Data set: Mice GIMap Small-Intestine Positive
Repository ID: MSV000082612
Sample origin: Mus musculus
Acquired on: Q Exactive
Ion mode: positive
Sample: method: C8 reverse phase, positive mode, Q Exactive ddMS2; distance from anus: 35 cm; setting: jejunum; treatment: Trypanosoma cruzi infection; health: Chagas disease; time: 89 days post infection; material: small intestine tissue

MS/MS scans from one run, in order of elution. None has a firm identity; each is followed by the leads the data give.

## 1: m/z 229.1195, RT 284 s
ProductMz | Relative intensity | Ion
229.120 | 100 | C11H13N6+ precursor
70.065 | 52 | C4H8N+ loss of C7H5N5
188.093 | 47 | C9H10N5+ loss of C2H3N
147.067 | 32 | C7H7N4+ loss of C4H6N2
187.099 | 23 | C10H11N4+ loss of CH2N2
161.082 | 22 | C8H9N4+ loss of C3H4N2
110.071 | 21 | C5H8N3+ loss of C6H5N3
149.082 | 19 | C7H9N4+ loss of C4H4N2
106.040 | 19 | C5H4N3+ loss of C6H9N3
202.109 | 19 | C10H12N5+ loss of HCN
146.071 | 16 | C8H8N3+ loss of C3H5N3
84.045 | 16 | 
72.081 | 15 | 
189.102 | 15 | C9H11N5+•
134.072 | 15 | C7H8N3+ loss of C4H5N3
120.056 | 15 | C6H6N3+ loss of C5H7N3
84.081 | 13 | C5H10N+ loss of C6H3N5
183.113 | 13 | 
81.045 | 11 | C4H5N2+ loss of C7H8N4
86.096 | 11 | 
122.071 | 11 | C6H8N3+ loss of C5H5N3
95.061 | 9 | C5H7N2+ loss of C6H6N4
174.078 | 6 | C8H8N5+ loss of C3H5N
212.093 | 6 | C11H10N5+ loss of NH3
95.085 | 6 | C7H11+ loss of C4H2N6
163.098 | 5 | C8H11N4+ loss of C3H2N2
81.070 | 5 | C6H9+ loss of C5H4N6
98.096 | 5 | 
ID: Tentative composition C11H13N6+. Estimated probability 0.51.

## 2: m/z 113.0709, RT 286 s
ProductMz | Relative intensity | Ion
83.060 | 100 | C4H7N2+ loss of CH2O
70.029 | 45 | C3H4NO+ loss of C2H5N
69.034 | 29 | C4H5O+ loss of CH4N2
96.008 | 28 | 
113.071 | 23 | C5H9N2O+ precursor
54.034 | 20 | C3H4N+ loss of C2H5NO
96.081 | 12 | 
70.065 | 12 | C4H8N+ loss of HNCO
81.045 | 7 | C4H5N2+ loss of CH4O
95.060 | 7 | C5H7N2+ loss of H2O
60.045 | 7 | C2H6NO+ loss of C3H3N
56.050 | 6 | C3H6N+ loss of C2H3NO
68.050 | 5 | C4H6N+ loss of CH3NO
58.065 | 4 | 
95.024 | 4 | 
72.044 | 3 | 
71.060 | 3 | 
85.076 | 3 | 
86.060 | 3 | 
96.044 | 3 | 
72.081 | 3 | 
71.068 | 2 | 
ID: C5H9N2O+; most likely C5H8N2O as [M+H]+. No structure assigned. Estimated probability 0.73.
Structure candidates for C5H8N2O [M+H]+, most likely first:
  2H-pyrimidin-1-ylmethanol, OCN1C=CC=NC1: 13%
  none of these: 87%

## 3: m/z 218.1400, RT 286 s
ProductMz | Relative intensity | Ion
218.140 | 100 | C11H16N5+ precursor
109.076 | 27 | C6H9N2+ loss of C5H7N3
180.077 | 26 | 
177.113 | 26 | 
134.071 | 24 | C7H8N3+ loss of C4H8N2
56.050 | 23 | C3H6N+ loss of C8H10N4
95.060 | 20 | C5H7N2+ loss of C6H9N3
136.087 | 20 | C7H10N3+ loss of C4H6N2
68.050 | 19 | C4H6N+ loss of C7H10N4
97.076 | 19 | C5H9N2+ loss of C6H7N3
175.098 | 19 | C9H11N4+ loss of C2H5N
201.114 | 19 | C11H13N4+ loss of NH3
61.011 | 17 | 
70.065 | 17 | C4H8N+ loss of C7H8N4
149.082 | 16 | C7H9N4+ loss of C4H7N
122.071 | 16 | C6H8N3+ loss of C5H8N2
110.071 | 15 | C5H8N3+ loss of C6H8N2
91.054 | 15 | C7H7+ loss of C4H9N5
81.045 | 15 | C4H5N2+ loss of C7H11N3
121.064 | 13 | C6H7N3+•
150.102 | 13 | C8H12N3+ loss of C3H4N2
163.098 | 13 | C8H11N4+ loss of C3H5N
124.087 | 13 | C6H10N3+ loss of C5H6N2
176.118 | 13 | C10H14N3+ loss of CH2N2
176.093 | 13 | C8H10N5+ loss of C3H6
138.103 | 12 | C7H12N3+ loss of C4H4N2
83.060 | 12 | C4H7N2+ loss of C7H9N3
161.082 | 12 | C8H9N4+ loss of C3H7N
ID: The ion is C11H16N5+. This scan alone may not settle the call. Estimated probability 0.93.

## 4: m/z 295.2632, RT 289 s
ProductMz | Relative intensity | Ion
81.070 | 100 | C6H9+
69.070 | 93 | C5H9+
95.085 | 88 | C7H11+
263.237 | 87 | C18H31O+ loss of CH4O
67.054 | 68 | C5H7+
245.226 | 65 | C18H29+ loss of CH6O2
55.055 | 64 | C4H7+
83.086 | 56 | C6H11+
109.101 | 48 | C8H13+ loss of C11H22O2
93.070 | 38 | C7H9+
97.101 | 35 | C7H13+ loss of C12H22O2
133.101 | 32 | C10H13+ loss of C9H22O2
57.070 | 31 | C4H9+
105.070 | 30 | C8H9+ loss of C11H26O2
107.086 | 30 | C8H11+ loss of C11H24O2
121.101 | 30 | C9H13+ loss of C10H22O2
135.117 | 28 | C10H15+ loss of C9H20O2
119.086 | 28 | C9H11+ loss of C10H24O2
79.054 | 28 | C6H7+
91.054 | 28 | C7H7+
277.216 | 27 | 
149.132 | 24 | C11H17+ loss of C8H18O2
147.117 | 24 | C11H15+ loss of C8H20O2
161.133 | 23 | C12H17+ loss of C7H18O2
111.117 | 19 | C8H15+ loss of C11H20O2
123.117 | 18 | C9H15+ loss of C10H20O2
175.148 | 18 | 
71.086 | 16 | C5H11+
ID: Tentatively the lipid FA 18:1;O methyl ester (C19H36O3, [M+H-H2O]+). Estimated probability 0.66.

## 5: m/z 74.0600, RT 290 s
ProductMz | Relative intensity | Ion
74.060 | 100 | C3H8NO+ precursor
56.050 | 46 | C3H6N+ loss of H2O
57.034 | 10 | C3H5O+ loss of NH3
57.070 | 2 | 
ID: Tentatively Aminoacetone, CC(=O)CN (C3H7NO, [M+H]+). Estimated probability 0.52.
Structure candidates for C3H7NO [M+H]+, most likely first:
  Aminoacetone, CC(=O)CN: 52%
  none of these: 48%

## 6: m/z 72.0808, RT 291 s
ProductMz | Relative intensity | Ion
72.081 | 100 | C4H10N+ precursor
55.055 | 49 | C4H7+ loss of NH3
57.058 | 15 | 
55.018 | 4 | 
56.050 | 2 | C3H6N+ loss of CH4
53.039 | 2 | 
70.065 | 1 | 
ID: The ion is C4H10N+. Estimated probability 1.00.

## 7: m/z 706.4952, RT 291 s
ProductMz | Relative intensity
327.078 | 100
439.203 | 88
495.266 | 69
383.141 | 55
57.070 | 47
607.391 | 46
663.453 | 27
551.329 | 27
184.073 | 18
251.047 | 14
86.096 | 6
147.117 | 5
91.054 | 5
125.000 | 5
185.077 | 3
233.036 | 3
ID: Low-mass fragments fit 147.117 C11H15+, 86.096 C5H12N+, 57.070 C4H9+. Formula: undetermined. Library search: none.

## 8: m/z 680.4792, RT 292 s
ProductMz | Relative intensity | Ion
327.078 | 100 | C18H16O4P+
439.203 | 85 | C26H32O4P+
495.266 | 75 | C30H40O4P+ loss of C12H27N
57.070 | 53 | C4H9+
383.141 | 52 | C22H24O4P+
607.391 | 48 | C38H56O4P+ loss of C4H11N
551.328 | 29 | C34H48O4P+ loss of C8H19N
663.453 | 25 | C42H64O4P+ loss of NH3
251.047 | 14 | C12H12O4P+
147.117 | 6 | C11H15+
91.054 | 5 | C7H7+
ID: [M+NH4]+ of C42H63O4P, probably Tris(2,4-di-tert-butylphenyl)phosphate, CC(C)(C)c1ccc(OP(=O)(Oc2ccc(C(C)(C)C)cc2C(C)(C)C)Oc2ccc(C(C)(C)C)cc2C(C)(C)C)c(C(C)(C)C)c1. Class: Organic phosphoric acids and derivatives. Estimated probability 0.71.
Structure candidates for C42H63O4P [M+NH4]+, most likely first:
  Tris(2,4-di-tert-butylphenyl)phosphate, CC(C)(C)c1ccc(OP(=O)(Oc2ccc(C(C)(C)C)cc2C(C)(C)C)Oc2ccc(C(C)(C)C)cc2C(C)(C)C)c(C(C)(C)C)c1: 71%
  none of these: 29%
